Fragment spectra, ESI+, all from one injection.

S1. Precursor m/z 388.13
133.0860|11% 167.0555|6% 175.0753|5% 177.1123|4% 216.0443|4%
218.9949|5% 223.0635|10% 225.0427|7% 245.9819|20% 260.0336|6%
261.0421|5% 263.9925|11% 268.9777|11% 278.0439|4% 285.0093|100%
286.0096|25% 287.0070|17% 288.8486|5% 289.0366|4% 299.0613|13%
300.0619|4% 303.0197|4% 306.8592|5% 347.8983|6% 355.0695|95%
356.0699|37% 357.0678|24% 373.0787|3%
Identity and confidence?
Likely siloxane background ion. Confidence 0.95. RT 9.8 min.

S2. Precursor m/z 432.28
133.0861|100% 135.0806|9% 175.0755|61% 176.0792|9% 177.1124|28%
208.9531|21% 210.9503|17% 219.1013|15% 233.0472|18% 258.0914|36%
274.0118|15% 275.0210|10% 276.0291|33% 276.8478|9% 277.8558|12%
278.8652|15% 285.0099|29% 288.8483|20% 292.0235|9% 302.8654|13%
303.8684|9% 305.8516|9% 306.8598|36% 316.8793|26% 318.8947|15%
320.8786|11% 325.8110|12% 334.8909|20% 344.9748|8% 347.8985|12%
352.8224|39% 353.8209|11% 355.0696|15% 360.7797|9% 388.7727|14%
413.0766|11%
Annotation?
Fragments with one fitting formula: 135.0806 C9H11O+, 133.0861 C6H13O3+. Commonly read as 133.0861 (polyethylene glycol unit), though other structures fit. RT 9.8 min.

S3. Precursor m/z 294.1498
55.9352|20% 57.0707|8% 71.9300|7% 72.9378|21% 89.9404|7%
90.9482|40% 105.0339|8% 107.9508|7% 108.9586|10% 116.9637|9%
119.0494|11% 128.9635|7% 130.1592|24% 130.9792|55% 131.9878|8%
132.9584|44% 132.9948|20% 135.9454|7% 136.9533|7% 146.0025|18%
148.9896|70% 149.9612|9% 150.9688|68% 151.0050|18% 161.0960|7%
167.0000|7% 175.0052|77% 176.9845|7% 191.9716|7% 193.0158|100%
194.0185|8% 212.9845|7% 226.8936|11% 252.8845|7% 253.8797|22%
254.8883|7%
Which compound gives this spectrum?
Likely iron adduct ion: FeC13H29NONa+. A better scan would help confirm this. Confidence 0.81. RT 9.8 min.

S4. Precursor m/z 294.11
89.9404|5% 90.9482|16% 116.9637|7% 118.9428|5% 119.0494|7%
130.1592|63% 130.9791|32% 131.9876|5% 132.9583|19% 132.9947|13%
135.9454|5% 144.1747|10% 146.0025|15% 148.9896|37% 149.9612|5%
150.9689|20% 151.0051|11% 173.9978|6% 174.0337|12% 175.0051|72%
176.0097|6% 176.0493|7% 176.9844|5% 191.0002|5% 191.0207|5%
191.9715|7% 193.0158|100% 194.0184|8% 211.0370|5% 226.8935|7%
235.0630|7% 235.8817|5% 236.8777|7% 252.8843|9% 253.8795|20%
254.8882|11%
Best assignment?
Likely iron adduct ion: FeC9H24N3O4+. Confidence 0.73. RT 9.8 min.

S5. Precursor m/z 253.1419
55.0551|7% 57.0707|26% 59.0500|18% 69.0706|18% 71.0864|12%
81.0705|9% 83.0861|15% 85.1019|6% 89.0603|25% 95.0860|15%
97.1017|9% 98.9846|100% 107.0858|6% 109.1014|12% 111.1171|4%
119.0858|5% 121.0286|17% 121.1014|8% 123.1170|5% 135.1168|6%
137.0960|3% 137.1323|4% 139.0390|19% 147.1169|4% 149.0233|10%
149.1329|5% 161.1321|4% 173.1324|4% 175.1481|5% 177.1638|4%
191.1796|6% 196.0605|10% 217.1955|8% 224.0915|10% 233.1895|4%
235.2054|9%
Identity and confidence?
Fragments with one fitting formula: 135.1168 C10H15+, 121.1014 C9H13+, 119.0858 C9H11+, 109.1014 C8H13+, 107.0858 C8H11+, 97.1017 C7H13+, 95.0860 C7H11+, 89.0603 C4H9O2+, 85.1019 C6H13+, 83.0861 C6H11+, 81.0705 C6H9+, 71.0864 C5H11+, 69.0706 C5H9+, 59.0500 C3H7O+, 57.0707 C4H9+. Commonly read as 89.0603 (polyethylene glycol unit), though other structures fit. RT 9.8 min.

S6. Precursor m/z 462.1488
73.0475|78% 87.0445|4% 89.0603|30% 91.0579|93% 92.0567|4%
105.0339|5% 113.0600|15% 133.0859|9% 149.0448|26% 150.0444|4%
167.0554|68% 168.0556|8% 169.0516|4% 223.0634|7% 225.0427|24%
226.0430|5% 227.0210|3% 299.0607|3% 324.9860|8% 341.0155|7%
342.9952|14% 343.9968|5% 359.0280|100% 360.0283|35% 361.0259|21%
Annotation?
Likely siloxane background ion. Confidence 0.95. RT 9.8 min.

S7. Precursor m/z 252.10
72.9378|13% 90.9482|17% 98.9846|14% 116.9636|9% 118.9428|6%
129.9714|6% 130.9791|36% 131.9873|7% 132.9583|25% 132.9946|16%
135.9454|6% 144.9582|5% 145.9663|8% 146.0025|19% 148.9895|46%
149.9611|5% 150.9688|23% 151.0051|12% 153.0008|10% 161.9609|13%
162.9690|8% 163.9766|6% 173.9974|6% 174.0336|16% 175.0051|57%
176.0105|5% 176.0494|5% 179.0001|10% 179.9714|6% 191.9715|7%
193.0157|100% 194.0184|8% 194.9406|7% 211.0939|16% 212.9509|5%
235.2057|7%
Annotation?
Likely iron adduct ion: FeC7H22N3O3+. Confidence 0.85. RT 9.8 min.

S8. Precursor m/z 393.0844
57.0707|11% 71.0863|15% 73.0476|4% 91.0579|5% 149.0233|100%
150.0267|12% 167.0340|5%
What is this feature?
Fragments with one fitting formula: 71.0863 C5H11+, 57.0707 C4H9+. RT 9.8 min.

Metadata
Sample origin: Theonella swinhoei
Instrument: Q Exactive
Preparation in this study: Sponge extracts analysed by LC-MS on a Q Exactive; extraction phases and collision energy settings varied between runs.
Title: Theonella swinhoei (white chemotype)
